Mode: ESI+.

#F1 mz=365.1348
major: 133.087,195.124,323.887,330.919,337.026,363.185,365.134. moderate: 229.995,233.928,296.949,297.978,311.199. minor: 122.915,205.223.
Ion formula probably C20H22NaO5+. This ion alone may not settle the call. Much of the strong signal is not assigned to this ion. It comes off at 1.3 min.

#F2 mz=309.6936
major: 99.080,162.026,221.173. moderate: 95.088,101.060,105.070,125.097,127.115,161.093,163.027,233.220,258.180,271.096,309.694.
Small ions: 105.070 C8H9+. It comes off at 3.8 min.

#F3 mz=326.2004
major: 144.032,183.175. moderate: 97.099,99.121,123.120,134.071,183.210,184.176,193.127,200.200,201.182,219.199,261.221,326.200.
Mass differences fit C8H13NO5 to 123.120. It comes off at 5.5 min.

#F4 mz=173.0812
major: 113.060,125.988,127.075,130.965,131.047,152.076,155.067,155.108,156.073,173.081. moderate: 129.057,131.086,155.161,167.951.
Ion formula probably C8H13O4+. Much of the strong signal is not assigned to this ion. It comes off at 3.0 min.

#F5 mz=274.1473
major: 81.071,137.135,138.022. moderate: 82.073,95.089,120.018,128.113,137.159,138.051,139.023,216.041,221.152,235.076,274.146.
Ion formula C13H24NO3S+; adduct and structure open. This scan alone may not settle the call. It comes off at 3.4 min.

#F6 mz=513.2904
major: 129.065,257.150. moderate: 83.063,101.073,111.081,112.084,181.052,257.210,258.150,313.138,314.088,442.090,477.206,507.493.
Likely formula C12H20N2O4 ([2M+H]+, ion C24H41N4O8+). This ion alone may not settle the call. It comes off at 2.9 min.
Assigned peaks: 111.081: C7H11O+; 129.065: C5H9N2O2+; 257.150: C12H21N2O4+; 257.210: C15H29O3+; 258.150: C16H20NO2+; 314.088: C13H16NO8+ (C11H25N3 lost)

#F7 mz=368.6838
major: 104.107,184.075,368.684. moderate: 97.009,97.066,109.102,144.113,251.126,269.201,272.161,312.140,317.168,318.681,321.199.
Small ions: 109.102 C8H13+, 104.107 C5H14NO+, 97.066 C6H9O+. It comes off at 3.9 min.

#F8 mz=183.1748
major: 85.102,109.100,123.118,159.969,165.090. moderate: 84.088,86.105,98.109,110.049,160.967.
Ion formula probably C12H23O+. Much of the strong signal is not assigned to this ion. It comes off at 5.5 min.

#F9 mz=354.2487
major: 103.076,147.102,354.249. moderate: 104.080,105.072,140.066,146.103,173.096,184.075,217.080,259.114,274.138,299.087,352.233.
Small ions: 103.076 C5H11O2+. It comes off at 3.9 min.

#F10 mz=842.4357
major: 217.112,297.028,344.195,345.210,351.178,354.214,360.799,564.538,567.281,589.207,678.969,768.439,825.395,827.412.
Ion formula probably C46H60N5O10+. It comes off at 5.0 min.
Assigned peaks: 589.207: C33H33O10+; 768.439: C44H58N5O7+ (C2H2O3 lost)

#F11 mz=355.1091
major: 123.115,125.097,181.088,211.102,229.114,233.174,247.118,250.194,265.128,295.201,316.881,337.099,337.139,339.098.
Mass differences fit H2O to 337.099. Small ions: 125.097 C8H13O+. It comes off at 4.8 min.

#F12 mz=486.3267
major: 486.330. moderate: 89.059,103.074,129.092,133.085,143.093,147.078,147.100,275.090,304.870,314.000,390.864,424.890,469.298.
Mass differences fit NH3 to 469.298. Small ions: 129.092 C7H13O2+, 89.059 C4H9O2+. It comes off at 3.8 min.

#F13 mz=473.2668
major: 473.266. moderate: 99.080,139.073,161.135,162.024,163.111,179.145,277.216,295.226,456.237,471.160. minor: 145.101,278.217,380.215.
Mass differences fit NH3 to 456.237. Small ions: 145.101 C11H13+. It comes off at 4.3 min.

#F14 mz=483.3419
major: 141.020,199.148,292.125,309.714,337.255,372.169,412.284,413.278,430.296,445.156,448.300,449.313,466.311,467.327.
Ion formula probably C26H47N2O6+. This scan alone may not settle the call. It comes off at 4.4 min.

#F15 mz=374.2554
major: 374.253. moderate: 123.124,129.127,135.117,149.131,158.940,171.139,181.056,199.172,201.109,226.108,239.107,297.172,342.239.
Small ions: 171.139 C10H19O2+, 135.117 C10H15+. It comes off at 3.5 min.

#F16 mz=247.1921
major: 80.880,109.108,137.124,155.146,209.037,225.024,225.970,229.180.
Ion formula probably C13H27O4+. Much of the strong signal is not assigned to this ion. It comes off at 5.3 min.

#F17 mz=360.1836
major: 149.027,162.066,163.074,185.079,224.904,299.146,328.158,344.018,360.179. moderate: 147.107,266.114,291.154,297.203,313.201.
Ion formula probably C20H26NO5+. This scan alone may not settle the call. Much of the strong signal is not assigned to this ion. It comes off at 2.5 min.

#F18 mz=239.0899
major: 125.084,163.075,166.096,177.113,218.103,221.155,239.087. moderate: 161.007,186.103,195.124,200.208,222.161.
Ion formula probably C10H16NaO5+. This ion alone may not settle the call. Much of the strong signal is not assigned to this ion. It comes off at 3.3 min.

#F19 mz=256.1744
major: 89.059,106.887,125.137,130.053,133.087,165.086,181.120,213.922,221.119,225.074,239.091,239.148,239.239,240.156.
Mass differences fit NH3 to 239.148. It comes off at 2.3 min.

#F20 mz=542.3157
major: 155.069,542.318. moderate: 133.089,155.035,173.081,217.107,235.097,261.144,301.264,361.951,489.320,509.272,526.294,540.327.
Ion formula probably C24H48NO12+. This spectrum alone may not be enough to confirm it. It comes off at 3.8 min.

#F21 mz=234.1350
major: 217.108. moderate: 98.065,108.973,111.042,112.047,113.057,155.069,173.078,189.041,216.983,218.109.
Ion formula C10H20NO5+; adduct and structure open. This scan alone may not settle the call. It comes off at 3.6 min.

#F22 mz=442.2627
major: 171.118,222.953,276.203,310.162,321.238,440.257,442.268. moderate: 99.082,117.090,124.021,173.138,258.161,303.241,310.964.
Small ions: 173.138 C7H17N4O+, 99.082 C6H11O+. It comes off at 4.6 min.

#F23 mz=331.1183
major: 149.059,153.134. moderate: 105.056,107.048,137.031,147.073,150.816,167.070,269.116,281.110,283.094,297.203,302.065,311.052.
Ion formula probably C18H19O6+. Much of the strong signal is not assigned to this ion. It comes off at 2.9 min.

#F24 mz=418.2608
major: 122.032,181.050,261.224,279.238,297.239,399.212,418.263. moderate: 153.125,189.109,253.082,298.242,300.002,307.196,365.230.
Ion formula probably C21H40NO5S+. This scan alone may not settle the call. It comes off at 4.5 min.

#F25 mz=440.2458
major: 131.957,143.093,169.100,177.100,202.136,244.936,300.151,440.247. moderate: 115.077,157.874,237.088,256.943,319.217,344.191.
Ion formula probably C21H39NNaO5S+. This ion alone may not settle the call. It comes off at 4.5 min.

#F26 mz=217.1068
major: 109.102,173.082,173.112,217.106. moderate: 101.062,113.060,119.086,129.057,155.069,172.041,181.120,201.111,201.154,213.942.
Ion formula probably C10H17O5+. This ion alone may not settle the call. It comes off at 3.5 min.

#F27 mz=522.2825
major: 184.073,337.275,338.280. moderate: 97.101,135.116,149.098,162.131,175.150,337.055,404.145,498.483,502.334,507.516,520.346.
Ion formula probably C24H45NO9P+. This scan alone may not settle the call. It comes off at 5.7 min.

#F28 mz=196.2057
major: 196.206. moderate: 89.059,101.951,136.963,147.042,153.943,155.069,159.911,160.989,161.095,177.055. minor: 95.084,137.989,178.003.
Not annotated. It comes off at 3.0 min.

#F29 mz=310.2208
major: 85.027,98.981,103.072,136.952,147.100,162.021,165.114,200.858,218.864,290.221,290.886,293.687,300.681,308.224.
No confident match or formula. It comes off at 3.8 min.

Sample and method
Source: Homo sapiens
Mass spectrometer: maXis
This injection: time: week 9; clinical group: healthy; material: skin swab, Armpit; method: C18 positive ESI, maXis Q-TOF; treatment: personal products resumed
Data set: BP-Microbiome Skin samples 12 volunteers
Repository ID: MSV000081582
